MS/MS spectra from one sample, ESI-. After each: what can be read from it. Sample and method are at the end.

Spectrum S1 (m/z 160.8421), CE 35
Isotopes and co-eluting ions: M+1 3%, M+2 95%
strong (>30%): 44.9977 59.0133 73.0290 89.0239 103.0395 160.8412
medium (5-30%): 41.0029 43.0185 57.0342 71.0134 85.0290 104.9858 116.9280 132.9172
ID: No confident formula. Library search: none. It comes off at 123 s.

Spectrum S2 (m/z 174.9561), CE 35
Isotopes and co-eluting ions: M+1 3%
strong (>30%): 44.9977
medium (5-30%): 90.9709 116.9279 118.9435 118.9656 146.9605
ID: Reads as inorganic or metal-containing ion. (p = 0.80). It comes off at 119 s.

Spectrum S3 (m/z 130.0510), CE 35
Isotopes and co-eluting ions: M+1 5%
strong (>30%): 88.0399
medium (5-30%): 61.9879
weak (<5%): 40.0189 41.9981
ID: Mass differences fit C2H2O to 88.0399. [M-H]- of C5H9NO3; a weak lead is N-acetylalanine, CC(=O)NC(C)C(=O)O or something close to it. Class: Carboxylic acids and derivatives. (p = 0.67). It comes off at 122 s.
Chance of each structure for C5H9NO3 [M-H]-: N-acetylalanine, CC(=O)NC(C)C(=O)O 0.40; not listed 0.60

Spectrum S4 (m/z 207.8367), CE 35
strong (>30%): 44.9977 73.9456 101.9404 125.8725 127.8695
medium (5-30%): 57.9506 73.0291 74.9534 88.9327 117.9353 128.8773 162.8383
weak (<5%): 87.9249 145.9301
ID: Reads as inorganic or metal-containing ion. (p = 0.80). It comes off at 119 s.

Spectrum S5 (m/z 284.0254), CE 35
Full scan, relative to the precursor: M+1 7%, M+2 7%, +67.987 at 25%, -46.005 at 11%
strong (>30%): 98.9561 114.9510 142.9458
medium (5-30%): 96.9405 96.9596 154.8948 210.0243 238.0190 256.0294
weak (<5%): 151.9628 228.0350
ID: Reads as inorganic or metal-containing ion. (p = 0.80). It comes off at 122 s.

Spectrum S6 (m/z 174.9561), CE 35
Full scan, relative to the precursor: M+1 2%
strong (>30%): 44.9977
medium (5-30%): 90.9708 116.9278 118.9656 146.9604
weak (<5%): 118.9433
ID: Reads as inorganic or metal-containing ion. (p = 0.80). It comes off at 122 s.

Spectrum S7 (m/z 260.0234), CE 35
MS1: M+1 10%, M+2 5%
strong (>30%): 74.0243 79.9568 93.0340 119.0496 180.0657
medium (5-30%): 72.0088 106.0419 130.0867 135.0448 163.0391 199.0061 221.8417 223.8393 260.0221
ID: Mass differences fit SO3 to 180.0657. [M-H]- of C9H11NO6S, probably tyrosine O-sulfate, NC(Cc1ccc(OS(=O)(=O)O)cc1)C(=O)O. Class: Carboxylic acids and derivatives. (p = 0.77). It comes off at 122 s.
Chance of each structure for C9H11NO6S [M-H]-: tyrosine O-sulfate, NC(Cc1ccc(OS(=O)(=O)O)cc1)C(=O)O 0.77; not listed 0.23

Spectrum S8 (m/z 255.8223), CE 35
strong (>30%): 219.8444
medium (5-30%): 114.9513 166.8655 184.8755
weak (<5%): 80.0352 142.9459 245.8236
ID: Reads as inorganic or metal-containing ion. A better scan would help confirm this. (p = 0.78). It comes off at 118 s.

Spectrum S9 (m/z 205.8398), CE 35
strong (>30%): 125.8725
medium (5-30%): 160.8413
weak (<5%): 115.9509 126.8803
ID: Reads as inorganic or metal-containing ion. (p = 0.80). It comes off at 119 s.

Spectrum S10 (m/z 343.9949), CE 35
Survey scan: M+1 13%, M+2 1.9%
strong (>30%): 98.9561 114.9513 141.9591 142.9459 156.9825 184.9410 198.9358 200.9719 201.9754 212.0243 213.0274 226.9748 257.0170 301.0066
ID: Reads as inorganic or metal-containing ion. (p = 0.80). It comes off at 117 s.

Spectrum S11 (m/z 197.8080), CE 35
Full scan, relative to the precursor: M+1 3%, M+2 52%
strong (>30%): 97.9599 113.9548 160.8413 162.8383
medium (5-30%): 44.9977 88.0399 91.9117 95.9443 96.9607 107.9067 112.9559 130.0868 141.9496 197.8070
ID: Reads as inorganic or metal-containing ion. (p = 0.80). It comes off at 122 s.

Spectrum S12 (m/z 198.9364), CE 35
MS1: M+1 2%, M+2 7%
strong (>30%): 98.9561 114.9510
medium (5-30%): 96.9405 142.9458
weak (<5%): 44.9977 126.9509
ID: Reads as inorganic or metal-containing ion. (p = 0.80). It comes off at 117 s.

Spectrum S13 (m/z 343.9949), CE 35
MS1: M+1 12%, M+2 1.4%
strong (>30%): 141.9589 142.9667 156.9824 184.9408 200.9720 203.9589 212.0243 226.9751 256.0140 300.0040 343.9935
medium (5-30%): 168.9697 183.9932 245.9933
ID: Reads as inorganic or metal-containing ion. (p = 0.80). It comes off at 120 s.

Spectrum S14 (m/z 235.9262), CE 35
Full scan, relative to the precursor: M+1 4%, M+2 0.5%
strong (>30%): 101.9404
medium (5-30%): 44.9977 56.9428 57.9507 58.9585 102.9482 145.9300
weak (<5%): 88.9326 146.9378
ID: Reads as inorganic or metal-containing ion. (p = 0.80). It comes off at 121 s.

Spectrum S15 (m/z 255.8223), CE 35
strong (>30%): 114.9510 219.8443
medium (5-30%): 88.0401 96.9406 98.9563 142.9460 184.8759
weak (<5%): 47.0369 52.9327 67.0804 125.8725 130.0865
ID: Reads as inorganic or metal-containing ion. (p = 0.80). It comes off at 121 s.

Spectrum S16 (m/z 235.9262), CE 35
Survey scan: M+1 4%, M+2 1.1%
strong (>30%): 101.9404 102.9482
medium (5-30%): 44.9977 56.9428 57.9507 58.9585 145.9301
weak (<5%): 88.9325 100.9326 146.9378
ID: Reads as inorganic or metal-containing ion. (p = 0.80). It comes off at 118 s.

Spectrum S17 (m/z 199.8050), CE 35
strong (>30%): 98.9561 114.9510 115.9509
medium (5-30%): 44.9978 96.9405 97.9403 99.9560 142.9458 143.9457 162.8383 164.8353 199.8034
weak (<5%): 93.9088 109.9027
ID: Reads as inorganic or metal-containing ion. (p = 0.80). It comes off at 121 s.

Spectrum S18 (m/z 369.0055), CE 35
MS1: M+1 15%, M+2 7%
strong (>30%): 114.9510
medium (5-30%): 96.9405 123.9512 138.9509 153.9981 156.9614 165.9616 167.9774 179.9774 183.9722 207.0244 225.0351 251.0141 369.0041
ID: Reads as inorganic or metal-containing ion. (p = 0.80). It comes off at 118 s.

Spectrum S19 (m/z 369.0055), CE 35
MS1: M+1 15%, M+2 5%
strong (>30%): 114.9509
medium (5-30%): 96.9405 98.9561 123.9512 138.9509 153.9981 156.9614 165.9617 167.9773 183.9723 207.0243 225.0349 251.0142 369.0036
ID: Reads as inorganic or metal-containing ion. (p = 0.80). It comes off at 121 s.

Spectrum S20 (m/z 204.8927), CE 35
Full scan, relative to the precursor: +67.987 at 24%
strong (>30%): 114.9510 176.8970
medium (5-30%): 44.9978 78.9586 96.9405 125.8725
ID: Reads as inorganic or metal-containing ion. (p = 0.80). It comes off at 119 s.

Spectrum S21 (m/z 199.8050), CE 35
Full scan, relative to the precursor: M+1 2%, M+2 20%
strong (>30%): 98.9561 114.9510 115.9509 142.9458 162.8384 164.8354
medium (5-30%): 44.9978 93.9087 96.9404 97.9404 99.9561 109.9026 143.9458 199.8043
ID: Reads as inorganic or metal-containing ion. (p = 0.80). It comes off at 118 s.

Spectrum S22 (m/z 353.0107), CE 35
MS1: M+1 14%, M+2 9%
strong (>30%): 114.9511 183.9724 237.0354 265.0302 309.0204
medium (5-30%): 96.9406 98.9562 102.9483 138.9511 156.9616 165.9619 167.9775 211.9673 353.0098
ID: Reads as inorganic or metal-containing ion. A better scan would help confirm this. (p = 0.78). It comes off at 120 s.

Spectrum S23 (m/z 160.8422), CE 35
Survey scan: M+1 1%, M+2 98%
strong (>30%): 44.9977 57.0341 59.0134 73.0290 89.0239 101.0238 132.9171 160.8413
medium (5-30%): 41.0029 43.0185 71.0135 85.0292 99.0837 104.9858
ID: No confident formula. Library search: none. It comes off at 119 s.

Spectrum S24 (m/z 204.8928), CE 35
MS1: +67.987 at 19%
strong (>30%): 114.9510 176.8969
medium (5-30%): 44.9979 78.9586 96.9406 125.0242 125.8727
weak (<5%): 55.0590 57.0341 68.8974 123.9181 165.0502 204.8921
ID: Reads as inorganic or metal-containing ion. (p = 0.80). It comes off at 123 s.

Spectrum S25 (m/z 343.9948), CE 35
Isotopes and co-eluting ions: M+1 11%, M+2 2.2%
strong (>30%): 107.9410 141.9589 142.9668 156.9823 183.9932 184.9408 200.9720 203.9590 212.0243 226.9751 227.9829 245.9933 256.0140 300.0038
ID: Reads as inorganic or metal-containing ion. (p = 0.80). It comes off at 123 s.

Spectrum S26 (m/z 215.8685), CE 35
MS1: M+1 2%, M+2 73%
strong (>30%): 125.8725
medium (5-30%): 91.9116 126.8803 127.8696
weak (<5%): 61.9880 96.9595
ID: Reads as inorganic or metal-containing ion. (p = 0.80). It comes off at 117 s.

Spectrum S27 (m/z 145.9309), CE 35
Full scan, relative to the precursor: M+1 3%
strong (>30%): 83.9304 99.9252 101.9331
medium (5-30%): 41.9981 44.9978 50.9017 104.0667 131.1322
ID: Reads as inorganic or metal-containing ion. (p = 0.80). It comes off at 117 s.

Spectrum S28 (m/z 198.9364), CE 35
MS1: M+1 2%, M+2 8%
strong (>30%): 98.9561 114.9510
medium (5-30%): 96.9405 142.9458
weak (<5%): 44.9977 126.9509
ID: Reads as inorganic or metal-containing ion. (p = 0.80). It comes off at 120 s.

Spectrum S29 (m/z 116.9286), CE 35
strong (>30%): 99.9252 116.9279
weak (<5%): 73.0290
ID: Reads as inorganic or metal-containing ion. A better scan would help confirm this. (p = 0.78). It comes off at 123 s.

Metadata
Organism: Homo sapiens
Acquired on: Thermo Orbitrap Fusion Lumos Tribrid
Time: day 28 after CAR T infusion
Material: bone marrow serum
Method: reversed-phase negative
Clinical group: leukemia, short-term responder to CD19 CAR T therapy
Treatment: CD19 CAR T cell therapy
Sample: outcome: Short term responders
Title: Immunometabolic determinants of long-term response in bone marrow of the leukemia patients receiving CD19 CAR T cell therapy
